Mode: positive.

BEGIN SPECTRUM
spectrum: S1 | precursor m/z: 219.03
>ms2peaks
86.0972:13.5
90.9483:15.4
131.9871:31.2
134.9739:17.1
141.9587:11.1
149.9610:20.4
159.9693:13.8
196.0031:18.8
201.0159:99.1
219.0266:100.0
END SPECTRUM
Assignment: Reads as inorganic or metal-containing ion. Observed at 42 s.

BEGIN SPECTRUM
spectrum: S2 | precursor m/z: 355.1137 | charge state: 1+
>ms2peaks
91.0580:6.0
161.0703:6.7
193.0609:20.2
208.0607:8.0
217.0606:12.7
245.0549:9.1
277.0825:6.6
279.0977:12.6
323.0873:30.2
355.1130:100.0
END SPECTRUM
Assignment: No annotation. Observed at 113 s.

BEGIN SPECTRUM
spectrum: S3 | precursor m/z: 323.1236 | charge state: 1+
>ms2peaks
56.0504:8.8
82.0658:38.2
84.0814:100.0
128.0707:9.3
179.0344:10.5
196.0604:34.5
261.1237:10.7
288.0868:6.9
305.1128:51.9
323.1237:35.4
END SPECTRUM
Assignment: By mass alone: 128.0707 C6H10NO2+, 84.0814 C5H10N+. Commonly read as 84.0814 (lysine or pipecolate immonium), though other structures fit. Observed at 48 s.

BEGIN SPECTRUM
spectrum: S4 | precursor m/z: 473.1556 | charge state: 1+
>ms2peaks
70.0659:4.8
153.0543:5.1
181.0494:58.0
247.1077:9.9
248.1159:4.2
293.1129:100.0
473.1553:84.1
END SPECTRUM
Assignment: No annotation. Observed at 121 s.

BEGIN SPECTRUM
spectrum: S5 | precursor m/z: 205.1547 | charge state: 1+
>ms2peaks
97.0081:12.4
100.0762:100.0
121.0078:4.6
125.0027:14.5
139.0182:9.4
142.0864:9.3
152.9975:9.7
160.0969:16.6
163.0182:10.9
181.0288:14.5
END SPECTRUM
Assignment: By mass alone: 160.0969 C7H14NO3+, 100.0762 C5H10NO+. Observed at 34 s.

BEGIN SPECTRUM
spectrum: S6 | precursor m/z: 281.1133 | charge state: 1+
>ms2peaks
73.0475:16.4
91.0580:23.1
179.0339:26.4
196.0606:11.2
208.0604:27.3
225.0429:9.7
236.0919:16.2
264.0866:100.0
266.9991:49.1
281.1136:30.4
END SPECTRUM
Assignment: Unassigned. Observed at 84 s.

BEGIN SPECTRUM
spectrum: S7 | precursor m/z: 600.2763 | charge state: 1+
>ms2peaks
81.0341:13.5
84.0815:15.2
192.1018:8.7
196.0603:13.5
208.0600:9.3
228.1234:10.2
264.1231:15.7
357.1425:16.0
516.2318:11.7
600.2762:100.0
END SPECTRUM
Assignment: By mass alone: 81.0341 C5H5O+. Observed at 129 s.

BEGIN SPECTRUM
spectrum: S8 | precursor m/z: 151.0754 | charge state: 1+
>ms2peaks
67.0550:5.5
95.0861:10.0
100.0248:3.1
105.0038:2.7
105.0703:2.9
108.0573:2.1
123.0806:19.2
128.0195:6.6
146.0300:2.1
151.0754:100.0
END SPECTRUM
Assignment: By mass alone: 123.0806 C8H11O+, 105.0703 C8H9+, 95.0861 C7H11+. Observed at 91 s.

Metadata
Organism: Epicoccum nigrum
MS platform: Q Exactive Plus
Preparation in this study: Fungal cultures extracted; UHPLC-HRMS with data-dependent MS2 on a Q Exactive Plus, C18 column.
Method: UHPLC-HRMS ddMS2 C18 Q Exactive Plus
Title: environmental fungi dataset 01
